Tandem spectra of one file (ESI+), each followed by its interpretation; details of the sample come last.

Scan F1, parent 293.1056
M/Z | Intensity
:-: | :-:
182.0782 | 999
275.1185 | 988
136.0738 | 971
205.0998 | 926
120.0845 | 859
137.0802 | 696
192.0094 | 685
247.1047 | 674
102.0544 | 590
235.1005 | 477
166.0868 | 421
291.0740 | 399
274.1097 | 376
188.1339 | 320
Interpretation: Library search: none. Formula: undetermined. Low-mass fragments fit 102.0544 C4H8NO2+. Eluted at 108 s.

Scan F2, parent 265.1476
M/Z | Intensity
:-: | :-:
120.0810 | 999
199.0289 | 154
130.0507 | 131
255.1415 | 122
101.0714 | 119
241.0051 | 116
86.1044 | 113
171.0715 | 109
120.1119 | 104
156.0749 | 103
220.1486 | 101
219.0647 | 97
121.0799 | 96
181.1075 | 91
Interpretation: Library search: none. Formula candidates: C13H21N4S+ 0.18. Low-mass fragments fit 120.1119 C4H14N3O+. Eluted at 122 s.

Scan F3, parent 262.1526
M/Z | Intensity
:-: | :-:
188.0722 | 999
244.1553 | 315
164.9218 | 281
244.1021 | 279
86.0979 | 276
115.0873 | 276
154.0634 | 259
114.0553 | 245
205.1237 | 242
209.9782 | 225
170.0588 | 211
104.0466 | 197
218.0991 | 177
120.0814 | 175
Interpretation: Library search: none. Formula: undetermined. Low-mass fragments fit 115.0873 C5H11N2O+, 86.0979 C5H12N+. Often a marker: 86.0979 (leucine or isoleucine immonium); isomers are possible. Eluted at 118 s.

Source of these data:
Organism or sample type: Homo sapiens
Acquired on: maXis
Preparation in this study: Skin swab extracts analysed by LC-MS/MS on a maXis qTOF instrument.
Material: skin swab extract
Project: skin swabs
